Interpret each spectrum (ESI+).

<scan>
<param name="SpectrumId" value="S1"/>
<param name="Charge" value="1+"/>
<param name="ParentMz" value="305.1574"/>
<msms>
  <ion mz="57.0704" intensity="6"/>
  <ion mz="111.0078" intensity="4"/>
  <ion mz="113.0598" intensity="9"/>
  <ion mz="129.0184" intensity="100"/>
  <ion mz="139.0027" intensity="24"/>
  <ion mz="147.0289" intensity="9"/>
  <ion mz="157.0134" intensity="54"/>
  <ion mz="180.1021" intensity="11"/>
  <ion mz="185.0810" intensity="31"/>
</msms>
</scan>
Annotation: Tentatively 5-butoxy-3-butoxycarbonyl-3-hydroxy-5-oxopentanoic acid, CCCCOC(=O)CC(O)(CC(=O)O)C(=O)OCCCC or a related isomer (C14H24O7, [M+H]+). (p = 0.52). Elutes at 256 s.
Peak assignments: 57.0704 C4H9+; 113.0598 C6H9O2+; 129.0184 C5H5O4+; 147.0289 C5H7O5+; 157.0134 C6H5O5+; 185.0810 C9H13O4+
Chance of each structure for C14H24O7 [M+H]+: 5-butoxy-3-butoxycarbonyl-3-hydroxy-5-oxopentanoic acid, CCCCOC(=O)CC(O)(CC(=O)O)C(=O)OCCCC (36%); 1,3-Dibutyl citrate, CCCCOC(=O)CC(O)(CC(=O)OCCCC)C(=O)O (22%); CCCCOC(=O)CC(O)(CC(=O)OCC)C(=O)OCC (3%); something else (39%)

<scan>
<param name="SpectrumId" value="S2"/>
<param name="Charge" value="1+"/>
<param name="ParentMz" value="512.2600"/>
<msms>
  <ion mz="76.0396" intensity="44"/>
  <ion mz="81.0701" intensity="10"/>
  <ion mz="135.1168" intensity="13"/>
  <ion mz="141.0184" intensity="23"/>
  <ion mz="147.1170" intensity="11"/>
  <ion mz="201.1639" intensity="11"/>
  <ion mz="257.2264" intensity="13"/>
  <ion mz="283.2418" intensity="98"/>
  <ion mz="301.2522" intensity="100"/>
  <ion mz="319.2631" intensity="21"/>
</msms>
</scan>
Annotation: Small ions: 147.1170 C11H15+, 135.1168 C10H15+, 81.0701 C6H9+, 76.0396 C2H6NO2+. Candidate ion formulas, none certain: C24H38N3O9+, score 0.23. Elutes at 257 s.

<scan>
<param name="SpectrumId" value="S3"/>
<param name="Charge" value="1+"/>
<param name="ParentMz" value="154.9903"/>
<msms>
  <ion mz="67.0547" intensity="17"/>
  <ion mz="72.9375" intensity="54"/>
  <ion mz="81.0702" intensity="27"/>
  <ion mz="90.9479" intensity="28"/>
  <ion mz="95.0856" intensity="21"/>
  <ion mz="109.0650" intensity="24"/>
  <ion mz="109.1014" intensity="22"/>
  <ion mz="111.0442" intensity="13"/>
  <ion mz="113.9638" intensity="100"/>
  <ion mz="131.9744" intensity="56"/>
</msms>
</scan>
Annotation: Reads as inorganic or metal-containing ion. (p = 0.80). Elutes at 257 s.

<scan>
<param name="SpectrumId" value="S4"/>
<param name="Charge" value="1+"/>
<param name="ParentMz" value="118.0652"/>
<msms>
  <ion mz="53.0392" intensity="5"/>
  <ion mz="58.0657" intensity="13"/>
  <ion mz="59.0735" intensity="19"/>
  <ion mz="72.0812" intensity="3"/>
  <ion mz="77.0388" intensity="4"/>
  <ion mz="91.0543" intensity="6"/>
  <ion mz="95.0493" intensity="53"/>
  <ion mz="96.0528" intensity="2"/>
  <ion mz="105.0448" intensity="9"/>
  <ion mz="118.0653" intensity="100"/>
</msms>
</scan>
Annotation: Ion formula C8H8N+; adduct and structure open. Elutes at 257 s.

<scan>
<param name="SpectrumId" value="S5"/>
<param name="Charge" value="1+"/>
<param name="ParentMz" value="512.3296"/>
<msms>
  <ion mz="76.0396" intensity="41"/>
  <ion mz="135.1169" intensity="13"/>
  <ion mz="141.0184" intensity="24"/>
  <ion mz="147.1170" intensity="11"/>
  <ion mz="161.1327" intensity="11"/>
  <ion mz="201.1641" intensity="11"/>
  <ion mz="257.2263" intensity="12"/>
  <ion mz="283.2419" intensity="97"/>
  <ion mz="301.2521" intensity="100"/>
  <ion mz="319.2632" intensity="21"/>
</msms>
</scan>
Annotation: Small ions: 161.1327 C12H17+, 147.1170 C11H15+, 135.1169 C10H15+, 76.0396 C2H6NO2+. Elutes at 258 s.

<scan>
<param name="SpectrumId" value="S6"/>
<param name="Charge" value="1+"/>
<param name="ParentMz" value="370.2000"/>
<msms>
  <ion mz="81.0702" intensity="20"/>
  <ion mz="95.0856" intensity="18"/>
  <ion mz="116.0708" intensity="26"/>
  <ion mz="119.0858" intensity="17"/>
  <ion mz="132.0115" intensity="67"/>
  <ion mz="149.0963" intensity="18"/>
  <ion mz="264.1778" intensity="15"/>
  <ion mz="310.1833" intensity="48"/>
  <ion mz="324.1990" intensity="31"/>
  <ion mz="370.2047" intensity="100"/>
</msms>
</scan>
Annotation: Small ions: 149.0963 C10H13O+, 119.0858 C9H11+, 116.0708 C5H10NO2+, 95.0856 C7H11+, 81.0702 C6H9+. Elutes at 259 s.

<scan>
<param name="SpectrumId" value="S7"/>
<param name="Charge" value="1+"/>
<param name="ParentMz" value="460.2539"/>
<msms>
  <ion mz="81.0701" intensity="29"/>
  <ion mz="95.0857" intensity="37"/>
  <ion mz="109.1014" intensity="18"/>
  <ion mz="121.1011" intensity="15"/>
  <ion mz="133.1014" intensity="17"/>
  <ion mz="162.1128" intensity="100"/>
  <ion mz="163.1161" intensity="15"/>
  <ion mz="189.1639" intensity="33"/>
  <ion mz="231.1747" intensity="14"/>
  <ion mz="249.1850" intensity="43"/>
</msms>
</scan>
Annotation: Ion formula C22H38NO9+; adduct and structure open. A better scan would help confirm this. (p = 0.94). Elutes at 260 s.
Peak assignments: 81.0701 C6H9+; 95.0857 C7H11+; 109.1014 C8H13+; 121.1011 C9H13+; 133.1014 C10H13+; 162.1128 C7H16NO3+; 189.1639 C14H21+; 231.1747 C16H23O+; 249.1850 C16H25O2+

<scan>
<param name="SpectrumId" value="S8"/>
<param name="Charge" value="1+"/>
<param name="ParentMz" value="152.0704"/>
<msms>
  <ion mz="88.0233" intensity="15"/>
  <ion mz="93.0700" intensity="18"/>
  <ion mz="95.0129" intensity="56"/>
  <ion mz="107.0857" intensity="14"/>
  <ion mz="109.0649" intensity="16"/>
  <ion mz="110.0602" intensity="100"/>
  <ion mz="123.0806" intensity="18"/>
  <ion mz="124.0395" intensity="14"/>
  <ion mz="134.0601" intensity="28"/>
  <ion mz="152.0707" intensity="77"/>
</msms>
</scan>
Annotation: C8H10NO2+; most likely C8H9NO2 as [M+H]+. No structure assigned. (p = 0.74). Elutes at 260 s.
Peak assignments: 93.0700 C7H9+; 95.0129 C5H3O2+; 109.0649 C7H9O+; 110.0602 C6H8NO+; 124.0395 C6H6NO2+; 134.0601 C8H8NO+; 152.0707 C8H10NO2+ precursor
Chance of each structure for C8H9NO2 [M+H]+: Acetaminophen, CC(=O)Nc1ccc(O)cc1 (19%); 1,2,3,6-Tetrahydrophthalimide, O=C1NC(=O)C2CC=CCC12 (11%); 2-Acetamidophenol, CC(=O)Nc1ccccc1O (5%); something else (65%)

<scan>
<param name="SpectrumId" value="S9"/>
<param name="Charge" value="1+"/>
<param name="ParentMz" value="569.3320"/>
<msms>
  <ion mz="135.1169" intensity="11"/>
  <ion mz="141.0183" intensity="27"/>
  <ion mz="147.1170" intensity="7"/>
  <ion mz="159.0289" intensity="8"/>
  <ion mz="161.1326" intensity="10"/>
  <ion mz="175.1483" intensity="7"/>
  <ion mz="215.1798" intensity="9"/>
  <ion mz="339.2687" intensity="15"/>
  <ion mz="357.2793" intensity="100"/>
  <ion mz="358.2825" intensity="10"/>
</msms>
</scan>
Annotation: Likely CC(CCC(=O)O)C1CCC2C3C(O)CC4CC(OC5OC(C(=O)O)C(O)C(O)C5O)CCC4(C)C3CCC12C or a close isomer (C30H48O10, [M+H]+). (p = 0.86). Elutes at 260 s.
Peak assignments: 135.1169 C10H15+; 141.0183 C6H5O4+; 147.1170 C11H15+; 159.0289 C6H7O5+; 161.1326 C12H17+; 175.1483 C13H19+; 215.1798 C16H23+; 339.2687 C24H35O+; 357.2793 C24H37O2+

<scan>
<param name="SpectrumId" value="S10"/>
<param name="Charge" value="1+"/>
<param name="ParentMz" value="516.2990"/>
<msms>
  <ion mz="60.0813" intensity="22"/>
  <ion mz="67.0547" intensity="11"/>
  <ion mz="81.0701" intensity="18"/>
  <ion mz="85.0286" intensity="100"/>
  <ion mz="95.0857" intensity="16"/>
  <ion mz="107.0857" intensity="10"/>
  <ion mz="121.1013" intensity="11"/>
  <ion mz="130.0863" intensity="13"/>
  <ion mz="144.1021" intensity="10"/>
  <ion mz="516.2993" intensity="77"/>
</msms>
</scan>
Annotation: Candidate ion formulas, none certain: C26H46NO7S+, score 0.80. Top candidate: [M+H]+ of C26H45NO7S. Under C26H46NO7S+: fragment formulas: 144.1021 C7H14NO2+, 130.0863 C6H12NO2+, 121.1013 C9H13+, 107.0857 C8H11+, 95.0857 C7H11+, 85.0286 C4H5O2+, 81.0701 C6H9+, 67.0547 C5H7+, 60.0813 C3H10N+. Elutes at 261 s.

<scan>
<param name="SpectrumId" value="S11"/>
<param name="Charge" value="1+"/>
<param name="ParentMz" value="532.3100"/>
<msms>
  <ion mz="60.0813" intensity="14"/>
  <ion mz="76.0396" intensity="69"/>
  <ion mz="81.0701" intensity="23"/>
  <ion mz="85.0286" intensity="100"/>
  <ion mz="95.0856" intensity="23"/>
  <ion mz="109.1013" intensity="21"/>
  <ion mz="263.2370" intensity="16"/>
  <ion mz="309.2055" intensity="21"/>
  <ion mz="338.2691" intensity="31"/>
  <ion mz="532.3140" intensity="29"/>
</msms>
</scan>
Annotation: Candidate ion formulas, none certain: C30H46NO5S+, score 0.74; C26H46NO10+, score 0.15. Under C30H46NO5S+: peaks explained: 338.2691 C20H36NO3+, 309.2055 C18H29O4+, 263.2370 C18H31O+, 109.1013 C8H13+, 95.0856 C7H11+, 85.0286 C4H5O2+, 81.0701 C6H9+, 76.0396 C2H6NO2+, 60.0813 C3H10N+. Elutes at 262 s.

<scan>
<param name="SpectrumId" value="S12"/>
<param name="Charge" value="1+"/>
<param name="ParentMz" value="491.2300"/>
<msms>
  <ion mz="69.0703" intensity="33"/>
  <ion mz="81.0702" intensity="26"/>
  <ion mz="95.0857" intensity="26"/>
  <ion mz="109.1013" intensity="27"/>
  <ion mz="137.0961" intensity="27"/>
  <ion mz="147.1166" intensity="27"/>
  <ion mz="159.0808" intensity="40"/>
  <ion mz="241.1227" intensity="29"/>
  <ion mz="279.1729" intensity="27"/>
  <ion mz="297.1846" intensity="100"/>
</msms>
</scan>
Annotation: C26H35O9+; most likely C26H34O9 as [M+H]+. No structure assigned. (p = 0.85). Elutes at 263 s.
Peak assignments: 69.0703 C5H9+; 81.0702 C6H9+; 95.0857 C7H11+; 109.1013 C8H13+; 137.0961 C9H13O+; 147.1166 C11H15+; 159.0808 C11H11O+; 241.1227 C16H17O2+; 297.1846 C20H25O2+
Chance of each structure for C26H34O9 [M+H]+: 4-Ketoretinoic acid glucuronide, CC(C=CC1=C(C)C(=O)CCC1(C)C)=CC=CC(C)=CC(=O)OC1OC(C(=O)O)C(O)C(O)C1O (43%); 4-Oxo-9-cis-retinoyl-beta-glucuronide, CC(C=CC1=C(C)CCC(=O)C1(C)C)=CC=CC(C)=CC(=O)OC1OC(C(=O)O)C(O)C(O)C1O (10%); something else (47%)

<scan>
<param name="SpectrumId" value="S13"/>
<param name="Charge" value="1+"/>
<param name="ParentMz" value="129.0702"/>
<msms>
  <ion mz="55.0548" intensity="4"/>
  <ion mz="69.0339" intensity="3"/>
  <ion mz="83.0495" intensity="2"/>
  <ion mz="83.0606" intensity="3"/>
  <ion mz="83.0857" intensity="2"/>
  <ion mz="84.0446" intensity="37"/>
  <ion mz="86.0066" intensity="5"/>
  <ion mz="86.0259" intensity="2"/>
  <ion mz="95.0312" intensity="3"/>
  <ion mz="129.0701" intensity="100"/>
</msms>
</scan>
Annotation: Tentative composition C10H9+. Elutes at 264 s.

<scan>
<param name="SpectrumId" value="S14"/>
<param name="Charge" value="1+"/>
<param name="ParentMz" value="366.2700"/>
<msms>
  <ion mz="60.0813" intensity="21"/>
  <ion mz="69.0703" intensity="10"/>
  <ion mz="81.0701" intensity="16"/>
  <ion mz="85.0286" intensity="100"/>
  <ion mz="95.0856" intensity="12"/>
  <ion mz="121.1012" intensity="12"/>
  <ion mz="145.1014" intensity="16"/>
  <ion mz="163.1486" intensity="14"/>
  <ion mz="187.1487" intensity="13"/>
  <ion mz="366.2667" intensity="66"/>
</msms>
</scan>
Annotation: Small ions: 163.1486 C12H19+, 145.1014 C11H13+, 121.1012 C9H13+, 95.0856 C7H11+, 85.0286 C4H5O2+, 81.0701 C6H9+, 69.0703 C5H9+, 60.0813 C3H10N+. Elutes at 264 s.

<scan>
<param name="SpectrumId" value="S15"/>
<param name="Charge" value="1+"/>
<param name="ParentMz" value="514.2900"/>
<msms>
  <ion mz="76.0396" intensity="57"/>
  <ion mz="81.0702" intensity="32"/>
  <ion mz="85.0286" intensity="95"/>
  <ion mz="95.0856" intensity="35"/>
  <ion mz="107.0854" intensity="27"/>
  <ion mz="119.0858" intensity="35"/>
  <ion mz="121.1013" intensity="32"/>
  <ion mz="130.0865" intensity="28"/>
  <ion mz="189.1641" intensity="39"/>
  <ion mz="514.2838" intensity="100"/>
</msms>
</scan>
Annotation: Small ions: 130.0865 C6H12NO2+, 121.1013 C9H13+, 119.0858 C9H11+, 107.0854 C8H11+, 95.0856 C7H11+, 85.0286 C4H5O2+, 81.0702 C6H9+, 76.0396 C2H6NO2+. Candidate ion formulas, none certain: C24H46NNaO7P+, score 0.44. Elutes at 265 s.

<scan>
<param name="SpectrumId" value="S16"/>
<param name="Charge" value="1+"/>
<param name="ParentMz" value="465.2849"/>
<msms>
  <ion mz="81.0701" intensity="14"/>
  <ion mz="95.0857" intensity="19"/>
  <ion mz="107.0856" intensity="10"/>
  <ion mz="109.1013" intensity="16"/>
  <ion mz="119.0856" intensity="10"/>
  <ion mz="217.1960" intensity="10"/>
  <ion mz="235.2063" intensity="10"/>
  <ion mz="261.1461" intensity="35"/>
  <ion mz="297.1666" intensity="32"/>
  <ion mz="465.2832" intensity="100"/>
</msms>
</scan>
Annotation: Tentative composition C26H41O7+. This ion alone may not settle the call. (p = 0.76). Elutes at 265 s.
Peak assignments: 81.0701 C6H9+; 95.0857 C7H11+; 107.0856 C8H11+; 109.1013 C8H13+; 119.0856 C9H11+; 217.1960 C16H25+; 235.2063 C16H27O+; 465.2832 C26H41O7+ precursor

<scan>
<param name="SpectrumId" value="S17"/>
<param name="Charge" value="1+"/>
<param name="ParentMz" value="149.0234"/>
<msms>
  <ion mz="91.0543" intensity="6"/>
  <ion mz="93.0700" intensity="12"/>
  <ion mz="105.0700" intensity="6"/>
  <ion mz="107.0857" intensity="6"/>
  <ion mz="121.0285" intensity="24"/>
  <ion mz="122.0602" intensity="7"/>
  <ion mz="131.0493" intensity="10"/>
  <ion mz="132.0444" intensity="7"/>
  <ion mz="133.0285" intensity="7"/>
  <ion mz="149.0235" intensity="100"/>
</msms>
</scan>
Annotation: Ion formula C8H5O3+; adduct and structure open. Elutes at 265 s.

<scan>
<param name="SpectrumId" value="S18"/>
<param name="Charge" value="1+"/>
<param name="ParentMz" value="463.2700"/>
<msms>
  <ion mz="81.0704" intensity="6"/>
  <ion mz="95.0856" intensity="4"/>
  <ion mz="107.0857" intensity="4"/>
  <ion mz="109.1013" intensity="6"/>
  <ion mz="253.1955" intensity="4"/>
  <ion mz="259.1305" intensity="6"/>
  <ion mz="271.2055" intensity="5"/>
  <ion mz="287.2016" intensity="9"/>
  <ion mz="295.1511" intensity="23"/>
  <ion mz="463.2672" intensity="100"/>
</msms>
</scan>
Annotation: Small ions: 109.1013 C8H13+, 107.0857 C8H11+, 95.0856 C7H11+, 81.0704 C6H9+. Elutes at 267 s.

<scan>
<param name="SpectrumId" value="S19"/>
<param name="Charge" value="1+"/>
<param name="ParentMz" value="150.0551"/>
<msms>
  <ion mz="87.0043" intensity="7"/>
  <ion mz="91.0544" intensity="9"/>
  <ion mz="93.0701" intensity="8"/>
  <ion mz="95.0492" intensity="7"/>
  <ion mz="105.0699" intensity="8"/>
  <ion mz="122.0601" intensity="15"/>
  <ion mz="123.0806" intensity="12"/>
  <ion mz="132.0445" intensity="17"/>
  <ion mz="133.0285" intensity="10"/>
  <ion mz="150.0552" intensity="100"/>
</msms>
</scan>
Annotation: Ion formula C8H8NO2+; adduct and structure open. Elutes at 268 s.

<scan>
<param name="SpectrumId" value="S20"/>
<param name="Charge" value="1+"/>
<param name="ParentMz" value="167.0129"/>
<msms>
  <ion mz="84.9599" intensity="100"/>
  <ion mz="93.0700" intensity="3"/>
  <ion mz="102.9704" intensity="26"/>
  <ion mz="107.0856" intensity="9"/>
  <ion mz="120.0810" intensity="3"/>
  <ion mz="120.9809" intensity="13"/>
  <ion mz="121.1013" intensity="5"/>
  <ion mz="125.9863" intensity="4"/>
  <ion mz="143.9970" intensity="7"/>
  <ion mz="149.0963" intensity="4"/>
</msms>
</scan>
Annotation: Reads as inorganic or metal-containing ion. (p = 0.80). Elutes at 269 s.

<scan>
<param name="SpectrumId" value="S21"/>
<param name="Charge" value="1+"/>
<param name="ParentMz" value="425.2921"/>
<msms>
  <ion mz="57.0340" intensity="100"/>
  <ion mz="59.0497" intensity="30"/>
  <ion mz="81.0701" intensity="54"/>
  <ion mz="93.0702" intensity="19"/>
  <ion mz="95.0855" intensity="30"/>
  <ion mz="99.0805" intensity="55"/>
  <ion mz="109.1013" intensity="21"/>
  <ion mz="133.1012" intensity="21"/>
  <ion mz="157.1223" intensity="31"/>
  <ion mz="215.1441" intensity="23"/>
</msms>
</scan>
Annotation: C24H41O6+; most likely C24H40O6 as [M+H]+. No structure assigned. (p = 0.73). Elutes at 270 s.
Peak assignments: 57.0340 C3H5O+; 59.0497 C3H7O+; 81.0701 C6H9+; 93.0702 C7H9+; 95.0855 C7H11+; 99.0805 C6H11O+; 109.1013 C8H13+; 133.1012 C10H13+; 157.1223 C9H17O2+; 215.1441 C15H19O+
Chance of each structure for C24H40O6 [M+H]+: muqubilone, CC(=O)CCCC(C)(C)C(=O)CCC(C)=CCCC1(C)CCC(C(C)C(=O)O)OO1 (23%); CCC1C(CCCCCCC2(C)CC(C)(CC(=O)O)OO2)C2C(O)C(O)C=C(C)C12 (4%); something else (73%)

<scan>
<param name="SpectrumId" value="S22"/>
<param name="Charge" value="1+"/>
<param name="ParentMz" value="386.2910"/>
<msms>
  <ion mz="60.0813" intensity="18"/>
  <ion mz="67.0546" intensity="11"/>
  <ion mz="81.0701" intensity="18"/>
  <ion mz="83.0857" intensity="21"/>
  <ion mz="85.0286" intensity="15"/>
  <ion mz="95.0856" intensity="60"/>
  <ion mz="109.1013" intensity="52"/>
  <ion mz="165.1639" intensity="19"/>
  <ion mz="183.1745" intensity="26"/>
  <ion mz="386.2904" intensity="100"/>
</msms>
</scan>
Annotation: C21H40NO5+; most likely C21H39NO5 as [M+H]+. No structure assigned. (p = 0.83). Elutes at 270 s.
Peak assignments: 60.0813 C3H10N+; 67.0546 C5H7+; 81.0701 C6H9+; 83.0857 C6H11+; 85.0286 C4H5O2+; 95.0856 C7H11+; 109.1013 C8H13+; 165.1639 C12H21+; 183.1745 C12H23O+; 386.2904 C21H40NO5+ precursor

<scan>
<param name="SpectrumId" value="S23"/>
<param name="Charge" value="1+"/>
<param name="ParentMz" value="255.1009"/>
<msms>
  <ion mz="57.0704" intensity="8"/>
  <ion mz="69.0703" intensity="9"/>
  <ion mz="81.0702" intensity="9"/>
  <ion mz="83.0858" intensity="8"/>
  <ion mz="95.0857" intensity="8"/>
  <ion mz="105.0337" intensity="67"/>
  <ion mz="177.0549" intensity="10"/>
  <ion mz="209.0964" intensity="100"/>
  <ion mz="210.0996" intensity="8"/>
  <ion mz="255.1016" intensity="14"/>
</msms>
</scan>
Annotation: Likely Ketoprofen, CC(C(=O)O)c1cccc(C(=O)c2ccccc2)c1 (C16H14O3, [M+H]+). Class: Benzene and substituted derivatives. (p = 0.71). Elutes at 271 s.
Peak assignments: 57.0704 C4H9+; 69.0703 C5H9+; 81.0702 C6H9+; 105.0337 C7H5O+ benzoyl; 177.0549 C10H9O3+ (piece *C(=O)c1cccc(C(C)C(=O)O)c1); 209.0964 C15H13O+; 255.1016 C16H15O3+ precursor
Chance of each structure for C16H14O3 [M+H]+: Ketoprofen, CC(C(=O)O)c1cccc(C(=O)c2ccccc2)c1 (71%); something else (29%)

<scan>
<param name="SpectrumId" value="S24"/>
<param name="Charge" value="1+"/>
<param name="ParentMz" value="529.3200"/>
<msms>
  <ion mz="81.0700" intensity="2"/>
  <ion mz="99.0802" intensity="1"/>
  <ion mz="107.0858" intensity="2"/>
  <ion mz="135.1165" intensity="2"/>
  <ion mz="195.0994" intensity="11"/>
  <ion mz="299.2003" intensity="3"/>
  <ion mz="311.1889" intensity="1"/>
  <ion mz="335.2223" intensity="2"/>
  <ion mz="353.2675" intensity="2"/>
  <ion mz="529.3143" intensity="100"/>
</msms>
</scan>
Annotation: Small ions: 135.1165 C10H15+, 107.0858 C8H11+, 81.0700 C6H9+. Elutes at 271 s.

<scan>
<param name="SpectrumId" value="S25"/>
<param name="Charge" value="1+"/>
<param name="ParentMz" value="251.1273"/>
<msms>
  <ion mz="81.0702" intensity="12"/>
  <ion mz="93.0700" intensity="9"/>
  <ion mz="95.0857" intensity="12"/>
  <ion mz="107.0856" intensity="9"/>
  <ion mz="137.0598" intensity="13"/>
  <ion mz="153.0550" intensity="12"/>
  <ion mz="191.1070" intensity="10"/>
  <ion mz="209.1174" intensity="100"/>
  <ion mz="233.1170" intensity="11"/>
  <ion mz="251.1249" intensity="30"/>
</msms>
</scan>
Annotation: Likely magnesium adduct ion: MgC14H17N3+. (p = 0.52). Elutes at 271 s.

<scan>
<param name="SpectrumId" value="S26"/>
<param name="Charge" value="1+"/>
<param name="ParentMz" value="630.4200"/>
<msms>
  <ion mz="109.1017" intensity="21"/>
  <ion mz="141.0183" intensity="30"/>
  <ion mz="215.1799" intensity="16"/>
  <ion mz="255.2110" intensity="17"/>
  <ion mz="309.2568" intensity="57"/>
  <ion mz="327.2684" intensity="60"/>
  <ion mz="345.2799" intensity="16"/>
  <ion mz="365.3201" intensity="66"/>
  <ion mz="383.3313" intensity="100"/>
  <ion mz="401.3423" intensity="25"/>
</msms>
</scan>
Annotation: Tentative composition C33H60NO10+. This ion alone may not settle the call. (p = 0.86). Elutes at 271 s.
Peak assignments: 109.1017 C8H13+; 141.0183 C6H5O4+; 215.1799 C16H23+; 255.2110 C19H27+; 309.2568 C23H33+; 327.2684 C23H35O+; 345.2799 C23H37O2+; 401.3423 C27H45O2+

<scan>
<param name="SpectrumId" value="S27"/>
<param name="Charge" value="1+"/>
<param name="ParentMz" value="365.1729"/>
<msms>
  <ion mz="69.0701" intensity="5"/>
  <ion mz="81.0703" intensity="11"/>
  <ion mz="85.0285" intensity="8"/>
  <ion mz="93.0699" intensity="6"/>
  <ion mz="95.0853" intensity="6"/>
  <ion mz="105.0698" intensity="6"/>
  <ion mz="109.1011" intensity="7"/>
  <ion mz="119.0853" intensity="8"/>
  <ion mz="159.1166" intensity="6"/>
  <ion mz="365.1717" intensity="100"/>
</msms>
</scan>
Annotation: Small ions: 159.1166 C12H15+, 119.0853 C9H11+, 109.1011 C8H13+, 105.0698 C8H9+, 95.0853 C7H11+, 93.0699 C7H9+, 85.0285 C4H5O2+, 81.0703 C6H9+, 69.0701 C5H9+. Elutes at 271 s.

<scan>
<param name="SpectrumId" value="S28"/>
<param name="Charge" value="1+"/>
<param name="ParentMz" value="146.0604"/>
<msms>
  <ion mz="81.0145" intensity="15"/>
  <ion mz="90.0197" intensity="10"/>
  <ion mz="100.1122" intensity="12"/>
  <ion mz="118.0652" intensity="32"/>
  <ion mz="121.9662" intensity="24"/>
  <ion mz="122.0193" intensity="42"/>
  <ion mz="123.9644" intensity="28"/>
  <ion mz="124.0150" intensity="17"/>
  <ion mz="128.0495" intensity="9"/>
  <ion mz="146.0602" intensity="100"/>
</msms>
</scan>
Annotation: Tentative composition C9H8NO+. Much of the strong signal is not assigned to this ion. Elutes at 272 s.

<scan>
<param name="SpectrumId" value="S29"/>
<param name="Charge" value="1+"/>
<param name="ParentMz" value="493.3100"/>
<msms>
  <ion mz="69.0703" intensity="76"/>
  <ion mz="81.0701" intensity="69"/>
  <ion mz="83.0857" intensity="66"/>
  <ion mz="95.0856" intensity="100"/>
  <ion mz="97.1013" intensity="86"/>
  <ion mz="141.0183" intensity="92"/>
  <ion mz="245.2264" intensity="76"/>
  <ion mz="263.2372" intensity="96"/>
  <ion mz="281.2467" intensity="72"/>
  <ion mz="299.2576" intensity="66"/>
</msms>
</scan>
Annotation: Small ions: 97.1013 C7H13+, 95.0856 C7H11+, 83.0857 C6H11+, 81.0701 C6H9+, 69.0703 C5H9+. Candidate ion formulas, none certain: C27H45N2O4S+, score 0.43. Elutes at 272 s.

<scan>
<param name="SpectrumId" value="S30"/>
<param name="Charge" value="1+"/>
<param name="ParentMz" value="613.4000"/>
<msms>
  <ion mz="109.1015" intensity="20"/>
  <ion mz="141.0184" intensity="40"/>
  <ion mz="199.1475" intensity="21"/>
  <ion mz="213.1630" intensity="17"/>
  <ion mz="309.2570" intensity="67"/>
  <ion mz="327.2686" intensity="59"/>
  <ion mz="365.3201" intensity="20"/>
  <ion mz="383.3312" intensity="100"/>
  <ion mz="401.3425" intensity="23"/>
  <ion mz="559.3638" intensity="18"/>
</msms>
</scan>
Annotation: Small ions: 109.1015 C8H13+. Candidate ion formulas, none certain: C39H53N2O4+, score 0.11. Elutes at 273 s.

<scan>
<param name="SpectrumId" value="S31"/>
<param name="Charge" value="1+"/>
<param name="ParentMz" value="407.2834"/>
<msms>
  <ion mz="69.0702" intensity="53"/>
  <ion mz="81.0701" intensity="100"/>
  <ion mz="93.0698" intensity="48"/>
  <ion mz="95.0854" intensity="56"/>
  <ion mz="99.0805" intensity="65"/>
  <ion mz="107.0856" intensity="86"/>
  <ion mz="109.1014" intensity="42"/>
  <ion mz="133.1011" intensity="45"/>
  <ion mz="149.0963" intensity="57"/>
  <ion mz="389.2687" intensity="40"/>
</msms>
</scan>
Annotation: Small ions: 149.0963 C10H13O+, 133.1011 C10H13+, 109.1014 C8H13+, 107.0856 C8H11+, 95.0854 C7H11+, 93.0698 C7H9+, 81.0701 C6H9+, 69.0702 C5H9+. Elutes at 274 s.

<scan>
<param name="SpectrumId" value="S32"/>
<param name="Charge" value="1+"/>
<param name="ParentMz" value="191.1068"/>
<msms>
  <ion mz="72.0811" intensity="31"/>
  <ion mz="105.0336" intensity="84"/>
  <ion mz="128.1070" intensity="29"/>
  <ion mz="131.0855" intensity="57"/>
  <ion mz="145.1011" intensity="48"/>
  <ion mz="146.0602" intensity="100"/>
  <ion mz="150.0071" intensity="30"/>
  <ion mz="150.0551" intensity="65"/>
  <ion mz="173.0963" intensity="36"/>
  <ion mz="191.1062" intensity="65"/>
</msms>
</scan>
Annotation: Ion formula C12H15O2+; adduct and structure open. A better scan would help confirm this. Elutes at 275 s.

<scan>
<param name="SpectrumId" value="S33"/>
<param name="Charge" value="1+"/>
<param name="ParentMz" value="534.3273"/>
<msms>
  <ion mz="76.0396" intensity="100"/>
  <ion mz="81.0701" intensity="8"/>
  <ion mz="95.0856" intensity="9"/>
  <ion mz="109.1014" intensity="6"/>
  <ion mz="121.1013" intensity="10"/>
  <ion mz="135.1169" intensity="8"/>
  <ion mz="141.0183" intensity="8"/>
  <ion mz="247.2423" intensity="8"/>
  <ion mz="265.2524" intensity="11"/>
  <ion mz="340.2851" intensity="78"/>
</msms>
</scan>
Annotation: C26H48NO10+; most likely C26H47NO10 as [M+H]+. No structure assigned. (p = 0.89). Elutes at 276 s.
Peak assignments: 76.0396 C2H6NO2+; 81.0701 C6H9+; 95.0856 C7H11+; 109.1014 C8H13+; 121.1013 C9H13+; 135.1169 C10H15+; 141.0183 C6H5O4+; 247.2423 C18H31+; 265.2524 C18H33O+; 340.2851 C20H38NO3+
Chance of each structure for C26H47NO10 [M+H]+: CCCCCCC(CCCCCCCCCCC(=O)NCC(=O)O)OC1OC(C(=O)O)C(O)C(O)C1O (in silico) (13%); something else (87%)

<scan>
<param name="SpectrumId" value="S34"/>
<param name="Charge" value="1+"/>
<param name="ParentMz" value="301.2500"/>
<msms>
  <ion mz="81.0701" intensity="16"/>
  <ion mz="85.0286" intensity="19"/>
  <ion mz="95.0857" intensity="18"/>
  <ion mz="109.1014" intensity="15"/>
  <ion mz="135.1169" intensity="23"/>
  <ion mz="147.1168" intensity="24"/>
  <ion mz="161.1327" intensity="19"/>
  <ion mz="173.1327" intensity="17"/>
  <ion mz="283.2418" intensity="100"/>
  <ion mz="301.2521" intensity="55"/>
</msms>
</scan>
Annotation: Small ions: 135.1169 C10H15+, 109.1014 C8H13+, 95.0857 C7H11+, 85.0286 C4H5O2+, 81.0701 C6H9+. Elutes at 277 s.

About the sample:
Source: Homo sapiens
MS platform: Q Exactive
Material: urine
Method: C18 positive ESI, Q Exactive
Extract: methanol
Clinical group: healthy
Title: Amerindians UrbanizationGradient
Tags: feces, urine, skin, urban
Repository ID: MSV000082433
